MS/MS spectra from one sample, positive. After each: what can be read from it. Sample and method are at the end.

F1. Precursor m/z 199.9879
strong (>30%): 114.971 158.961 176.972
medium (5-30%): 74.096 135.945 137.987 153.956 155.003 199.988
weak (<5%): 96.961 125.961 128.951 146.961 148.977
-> Reads as inorganic or metal-containing ion. Eluted at 3.8 min.

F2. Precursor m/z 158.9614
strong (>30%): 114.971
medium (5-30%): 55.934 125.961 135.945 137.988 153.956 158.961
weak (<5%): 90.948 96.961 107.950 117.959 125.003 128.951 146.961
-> Reads as inorganic or metal-containing ion. Eluted at 3.8 min.

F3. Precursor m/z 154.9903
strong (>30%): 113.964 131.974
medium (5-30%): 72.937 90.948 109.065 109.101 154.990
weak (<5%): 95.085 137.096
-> Reads as inorganic or metal-containing ion. Eluted at 3.9 min.

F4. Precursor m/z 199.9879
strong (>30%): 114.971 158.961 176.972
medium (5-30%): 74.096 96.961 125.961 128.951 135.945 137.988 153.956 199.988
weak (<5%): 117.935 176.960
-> Reads as inorganic or metal-containing ion. Eluted at 3.9 min.

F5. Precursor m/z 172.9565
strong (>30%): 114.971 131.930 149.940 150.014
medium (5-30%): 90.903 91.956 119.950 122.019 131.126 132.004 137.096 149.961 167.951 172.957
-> Reads as inorganic or metal-containing ion. Eluted at 3.8 min.

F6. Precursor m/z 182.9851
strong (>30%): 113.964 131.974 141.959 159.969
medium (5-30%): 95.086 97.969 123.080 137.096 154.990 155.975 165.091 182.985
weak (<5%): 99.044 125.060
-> Reads as inorganic or metal-containing ion. A better scan would help confirm this. Eluted at 3.8 min.

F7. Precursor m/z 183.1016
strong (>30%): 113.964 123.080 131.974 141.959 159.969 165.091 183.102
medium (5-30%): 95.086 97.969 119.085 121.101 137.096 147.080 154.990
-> Composition C10H15O3+; not identified further. A better scan would help confirm this. Some main peaks are unassigned, so the spectrum may be mixed. Eluted at 3.9 min.

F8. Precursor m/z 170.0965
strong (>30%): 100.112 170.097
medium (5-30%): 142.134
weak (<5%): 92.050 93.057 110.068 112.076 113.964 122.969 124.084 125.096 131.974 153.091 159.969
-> Ion formula probably C12H12N+. The call may need more than this one scan. Eluted at 3.8 min.

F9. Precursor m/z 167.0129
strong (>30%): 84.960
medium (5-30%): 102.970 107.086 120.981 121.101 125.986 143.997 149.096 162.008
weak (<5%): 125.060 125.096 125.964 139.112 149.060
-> Reads as inorganic or metal-containing ion. Eluted at 3.8 min.

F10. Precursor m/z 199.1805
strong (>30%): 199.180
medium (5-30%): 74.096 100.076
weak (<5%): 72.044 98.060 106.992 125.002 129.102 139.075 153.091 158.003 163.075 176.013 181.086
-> [M+H]+ of C11H22N2O; a weak lead is 3-cyclohexyl-1,1-diethylurea, CCN(CC)C(=O)NC1CCCCC1 or something close to it. Likely class: Organic carbonic acids and derivatives. Eluted at 3.9 min.
Ranked candidates for C11H22N2O [M+H]+: 3-cyclohexyl-1,1-diethylurea, CCN(CC)C(=O)NC1CCCCC1, p=0.47; not listed, p=0.53
Fragment ions: 199.180 = C11H23N2O+ precursor; 100.076 = C5H10NO+ (C6H13N lost); 74.096 = C4H12N+ (C7H11NO lost); 72.044 = C3H6NO+ (C8H17N lost)

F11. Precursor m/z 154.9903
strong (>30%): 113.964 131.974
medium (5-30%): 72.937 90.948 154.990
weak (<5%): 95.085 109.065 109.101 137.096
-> Reads as inorganic or metal-containing ion. Eluted at 3.8 min.

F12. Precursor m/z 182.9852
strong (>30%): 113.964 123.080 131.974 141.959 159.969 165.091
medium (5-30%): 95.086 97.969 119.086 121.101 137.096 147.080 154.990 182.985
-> Reads as inorganic or metal-containing ion. A better scan would help confirm this. Eluted at 3.9 min.

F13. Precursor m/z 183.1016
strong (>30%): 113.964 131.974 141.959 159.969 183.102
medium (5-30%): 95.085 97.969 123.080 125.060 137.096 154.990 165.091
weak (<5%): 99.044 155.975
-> Composition C10H15O3+; not identified further. A better scan would help confirm this. Some main peaks are unassigned, so the spectrum may be mixed. Eluted at 3.8 min.

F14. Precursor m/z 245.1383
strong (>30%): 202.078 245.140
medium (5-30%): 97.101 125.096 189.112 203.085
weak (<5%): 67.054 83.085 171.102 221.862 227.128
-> Composition C12H21O5+; not identified further. Another ion of the same compound would help confirm this. Some main peaks are unassigned, so the spectrum may be mixed. Eluted at 3.8 min.

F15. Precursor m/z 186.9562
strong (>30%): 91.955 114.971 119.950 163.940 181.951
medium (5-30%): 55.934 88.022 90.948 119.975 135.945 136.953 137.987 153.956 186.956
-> Reads as inorganic or metal-containing ion. Eluted at 3.8 min.

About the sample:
Listed for the study as a whole: Synechococcus, environmental samples
Acquired on: Orbitrap Exploris 480
Preparation in this study: Seawater DOM extracted by PPL SPE, mixed with Synechococcus methanol extract, redissolved in 50% methanol. Hypersil Gold C18 column, water/acetonitrile with 0.1% formic acid gradient, Orbitrap Exploris 480, HESI positive mode, MS2 DDA.
Method: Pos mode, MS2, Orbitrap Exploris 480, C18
Material: algal extract only
Data set: DOM Interlab Ring Trial LCMS - Lab 26
Keywords: LCMS, DOM, Algal, Interlab
